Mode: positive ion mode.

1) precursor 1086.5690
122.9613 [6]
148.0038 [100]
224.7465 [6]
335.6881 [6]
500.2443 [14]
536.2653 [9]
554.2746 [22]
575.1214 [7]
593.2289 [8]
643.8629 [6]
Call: Best ion formula, uncertain: C52H90N2NaO16S2+. What was isolated is the M+1 isotope of that ion. Estimated probability 0.81. tR 3.4 min.

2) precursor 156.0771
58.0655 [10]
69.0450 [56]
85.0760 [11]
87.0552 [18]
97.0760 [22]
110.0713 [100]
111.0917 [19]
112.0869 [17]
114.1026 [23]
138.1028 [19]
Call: [M+H]+ of C6H9N3O2; best candidate, uncertain: histidine, NC(Cc1c[nH]cn1)C(=O)O. Estimated probability 0.63. tR 8.1 min.
Structure candidates for C6H9N3O2 [M+H]+, most likely first: 63% histidine, NC(Cc1c[nH]cn1)C(=O)O; 37% other
Fragment ions: 58.0655 = C3H8N+ (C3H2N2O2 lost); 69.0450 = C3H5N2+ (C3H5NO2 lost); 85.0760 = C4H9N2+ (C2HNO2 lost); 87.0552 = C3H7N2O+ (C3H3NO lost); 97.0760 = C5H9N2+ (CHNO2 lost); 110.0713 = C5H8N3+ (CH2O2 lost); 112.0869 = C5H10N3+ (CO2 lost)

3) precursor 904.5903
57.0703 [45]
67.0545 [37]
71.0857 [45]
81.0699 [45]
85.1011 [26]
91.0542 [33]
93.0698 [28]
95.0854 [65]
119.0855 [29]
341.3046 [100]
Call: A weak lead: PI 38:4, C47H83O13P, [M+NH4]+. Estimated probability 0.60. tR 6.8 min.
Fragment ions: 57.0703 = C4H9+; 67.0545 = C5H7+; 71.0857 = C5H11+; 81.0699 = C6H9+; 85.1011 = C6H13+; 91.0542 = C7H7+; 93.0698 = C7H9+; 95.0854 = C7H11+; 119.0855 = C9H11+; 341.3046 = C21H41O3+

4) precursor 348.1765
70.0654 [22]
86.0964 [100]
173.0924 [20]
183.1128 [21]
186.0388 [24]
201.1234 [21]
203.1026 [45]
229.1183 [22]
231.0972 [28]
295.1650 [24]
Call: Best ion formula, uncertain: C14H26N3O7+. Estimated probability 0.77. tR 0.5 min.
Structure candidates for C14H25N3O7 [M+H]+, most likely first: 15% Ile-Asp-Thr, CCC(C)C(N)C(=O)NC(CC(=O)O)C(=O)NC(C(=O)O)C(C)O; 11% Leu-Asp-Thr, CC(C)CC(N)C(=O)NC(CC(=O)O)C(=O)NC(C(=O)O)C(C)O; 6% Leu-Ser-Glu, CC(C)CC(N)C(=O)NC(CO)C(=O)NC(CCC(=O)O)C(=O)O; 6% Asp-Ile-Thr, CCC(C)C(NC(=O)C(N)CC(=O)O)C(=O)NC(C(=O)O)C(C)O; 6% Ile-Glu-Ser, CCC(C)C(N)C(=O)NC(CCC(=O)O)C(=O)NC(CO)C(=O)O; 56% other
Fragment ions: 70.0654 = C4H8N+; 86.0964 = C5H12N+; 173.0924 = C7H13N2O3+; 183.1128 = C9H15N2O2+; 186.0388 = C7H8NO5+; 201.1234 = C9H17N2O3+; 203.1026 = C8H15N2O4+; 229.1183 = C10H17N2O4+; 231.0972 = C9H15N2O5+

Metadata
Organism or sample type: Mus sp.
Acquired on: Q Exactive
Run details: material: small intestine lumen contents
Study: Mice GI lumen contents
Tags: Metabolomics, Mice, Mice GI contents
